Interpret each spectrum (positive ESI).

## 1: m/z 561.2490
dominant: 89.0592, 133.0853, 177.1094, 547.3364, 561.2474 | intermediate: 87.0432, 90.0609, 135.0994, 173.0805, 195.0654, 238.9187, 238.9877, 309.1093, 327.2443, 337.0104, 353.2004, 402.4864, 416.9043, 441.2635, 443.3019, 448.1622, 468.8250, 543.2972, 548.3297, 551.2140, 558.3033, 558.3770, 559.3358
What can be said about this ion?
Low-mass fragments fit 89.0592 C4H9O2+, 87.0432 C4H7O2+. Commonly read as 89.0592 (polyethylene glycol unit), though other structures fit. Formula: undetermined. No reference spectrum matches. RT = 170 s

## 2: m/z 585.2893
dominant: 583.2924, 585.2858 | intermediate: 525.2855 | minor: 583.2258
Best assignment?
Ion formula probably C24H50KO13+. This scan alone may not settle the call. Much of the strong signal is not assigned to this ion. RT = 172 s

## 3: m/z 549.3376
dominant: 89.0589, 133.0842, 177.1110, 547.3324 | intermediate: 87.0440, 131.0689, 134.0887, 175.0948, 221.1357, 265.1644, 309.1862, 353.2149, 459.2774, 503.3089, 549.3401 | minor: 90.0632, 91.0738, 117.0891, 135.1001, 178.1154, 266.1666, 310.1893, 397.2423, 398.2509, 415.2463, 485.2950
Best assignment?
Low-mass fragments fit 89.0589 C4H9O2+, 87.0440 C4H7O2+. Commonly read as 89.0589 (polyethylene glycol unit), though other structures fit. Formula: undetermined. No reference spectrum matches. RT = 173 s

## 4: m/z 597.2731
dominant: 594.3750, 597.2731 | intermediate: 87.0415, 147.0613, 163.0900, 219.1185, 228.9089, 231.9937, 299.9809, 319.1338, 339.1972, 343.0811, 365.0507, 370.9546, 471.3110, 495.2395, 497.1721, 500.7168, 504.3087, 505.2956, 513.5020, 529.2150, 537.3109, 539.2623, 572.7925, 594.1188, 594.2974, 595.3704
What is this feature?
Ion formula probably C26H45O15+. This scan alone may not settle the call. RT = 174 s

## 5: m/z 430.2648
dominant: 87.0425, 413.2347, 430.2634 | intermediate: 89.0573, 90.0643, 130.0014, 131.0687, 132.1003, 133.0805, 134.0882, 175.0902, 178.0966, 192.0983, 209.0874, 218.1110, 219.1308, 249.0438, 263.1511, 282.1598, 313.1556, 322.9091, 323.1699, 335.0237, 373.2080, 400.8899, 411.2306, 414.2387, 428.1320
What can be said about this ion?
Ion formula probably C18H40NO10+. Another ion of the same compound would help confirm this. Much of the strong signal is not assigned to this ion. RT = 174 s

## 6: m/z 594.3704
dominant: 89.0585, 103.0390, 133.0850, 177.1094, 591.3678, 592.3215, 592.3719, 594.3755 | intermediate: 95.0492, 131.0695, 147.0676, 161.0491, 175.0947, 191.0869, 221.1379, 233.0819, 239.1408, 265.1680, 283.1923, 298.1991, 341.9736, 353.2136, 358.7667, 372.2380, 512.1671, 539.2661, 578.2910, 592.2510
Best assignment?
Ion formula probably C25H56NO14+. This scan alone may not settle the call. RT = 174 s

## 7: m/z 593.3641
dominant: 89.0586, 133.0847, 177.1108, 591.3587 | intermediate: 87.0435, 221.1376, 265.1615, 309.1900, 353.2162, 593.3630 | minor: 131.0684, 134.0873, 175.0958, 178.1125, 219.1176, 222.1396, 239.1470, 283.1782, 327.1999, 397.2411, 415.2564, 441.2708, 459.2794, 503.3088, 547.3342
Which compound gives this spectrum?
Low-mass fragments fit 89.0586 C4H9O2+, 87.0435 C4H7O2+. Commonly read as 89.0586 (polyethylene glycol unit), though other structures fit. Formula: undetermined. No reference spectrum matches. RT = 175 s

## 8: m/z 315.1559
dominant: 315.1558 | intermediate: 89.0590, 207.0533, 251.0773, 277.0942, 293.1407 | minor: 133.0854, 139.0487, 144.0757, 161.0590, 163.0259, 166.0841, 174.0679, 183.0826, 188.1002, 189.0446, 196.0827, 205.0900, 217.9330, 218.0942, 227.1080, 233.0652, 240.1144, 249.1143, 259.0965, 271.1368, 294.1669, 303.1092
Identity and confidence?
Low-mass fragments fit 144.0757 C5H10N3O2+, 89.0590 C4H9O2+. Commonly read as 89.0590 (polyethylene glycol unit), though other structures fit. Formula: undetermined. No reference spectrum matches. RT = 176 s

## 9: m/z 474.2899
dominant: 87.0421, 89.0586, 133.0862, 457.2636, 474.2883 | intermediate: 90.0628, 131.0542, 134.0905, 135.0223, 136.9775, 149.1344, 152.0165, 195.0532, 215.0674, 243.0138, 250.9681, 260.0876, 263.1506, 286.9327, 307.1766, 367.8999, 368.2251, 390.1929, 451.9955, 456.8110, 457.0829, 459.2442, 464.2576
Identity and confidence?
Ion formula probably C20H44NO11+. Another ion of the same compound would help confirm this. RT = 179 s

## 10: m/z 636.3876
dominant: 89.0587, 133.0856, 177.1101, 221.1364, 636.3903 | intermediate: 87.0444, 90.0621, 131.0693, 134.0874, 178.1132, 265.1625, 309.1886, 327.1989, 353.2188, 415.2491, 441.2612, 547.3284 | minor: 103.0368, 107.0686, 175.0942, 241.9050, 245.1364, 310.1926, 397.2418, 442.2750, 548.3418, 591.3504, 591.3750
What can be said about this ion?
Low-mass fragments fit 89.0587 C4H9O2+, 87.0444 C4H7O2+. Commonly read as 89.0587 (polyethylene glycol unit), though other structures fit. Formula: undetermined. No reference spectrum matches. RT = 180 s

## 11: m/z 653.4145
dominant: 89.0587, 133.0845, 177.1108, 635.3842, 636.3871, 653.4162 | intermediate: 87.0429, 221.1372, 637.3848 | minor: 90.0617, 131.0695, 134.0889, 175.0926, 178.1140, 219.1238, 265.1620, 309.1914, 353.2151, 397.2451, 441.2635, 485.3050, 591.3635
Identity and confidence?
Low-mass fragments fit 89.0587 C4H9O2+, 87.0429 C4H7O2+. Commonly read as 89.0587 (polyethylene glycol unit), though other structures fit. Formula: undetermined. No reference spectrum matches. RT = 180 s

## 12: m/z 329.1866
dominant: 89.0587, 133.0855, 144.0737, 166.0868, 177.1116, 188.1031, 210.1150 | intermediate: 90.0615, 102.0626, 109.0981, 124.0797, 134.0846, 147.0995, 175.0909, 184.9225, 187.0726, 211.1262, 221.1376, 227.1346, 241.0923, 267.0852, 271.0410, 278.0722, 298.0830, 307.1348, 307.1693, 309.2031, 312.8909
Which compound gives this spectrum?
Ion formula probably C19H25N2O3+. This scan alone may not settle the call. Much of the strong signal is not assigned to this ion. RT = 181 s

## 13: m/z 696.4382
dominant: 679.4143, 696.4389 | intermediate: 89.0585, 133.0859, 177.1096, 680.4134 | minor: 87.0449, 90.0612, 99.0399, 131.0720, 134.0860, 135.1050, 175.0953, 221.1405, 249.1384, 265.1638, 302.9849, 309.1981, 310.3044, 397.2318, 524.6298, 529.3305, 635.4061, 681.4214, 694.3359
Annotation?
Ion formula probably C30H66NO16+. This scan alone may not settle the call. RT = 183 s

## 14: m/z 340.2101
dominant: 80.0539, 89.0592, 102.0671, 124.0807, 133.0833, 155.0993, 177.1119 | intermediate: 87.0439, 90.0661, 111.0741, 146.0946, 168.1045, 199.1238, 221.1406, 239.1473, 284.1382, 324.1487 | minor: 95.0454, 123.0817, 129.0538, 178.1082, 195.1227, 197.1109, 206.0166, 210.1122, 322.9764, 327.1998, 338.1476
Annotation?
Low-mass fragments fit 89.0592 C4H9O2+, 87.0439 C4H7O2+. Commonly read as 89.0592 (polyethylene glycol unit), though other structures fit. Formula: undetermined. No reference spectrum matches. RT = 183 s

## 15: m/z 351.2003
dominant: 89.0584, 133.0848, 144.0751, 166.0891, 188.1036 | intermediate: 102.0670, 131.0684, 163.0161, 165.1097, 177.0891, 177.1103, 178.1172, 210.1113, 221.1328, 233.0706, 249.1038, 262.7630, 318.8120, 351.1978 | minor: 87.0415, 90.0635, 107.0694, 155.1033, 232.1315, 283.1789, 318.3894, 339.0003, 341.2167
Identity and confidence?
Ion formula probably C16H31O8+. This scan alone may not settle the call. RT = 183 s

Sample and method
Organism or sample type: Homo sapiens
Instrument: maXis
Study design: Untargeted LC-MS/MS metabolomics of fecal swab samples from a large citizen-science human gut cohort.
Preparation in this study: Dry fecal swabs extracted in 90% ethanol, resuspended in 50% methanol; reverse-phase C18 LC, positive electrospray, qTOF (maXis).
Material: feces
Extract: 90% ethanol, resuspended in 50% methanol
Data set: AmericanGut3K dataset
Accession: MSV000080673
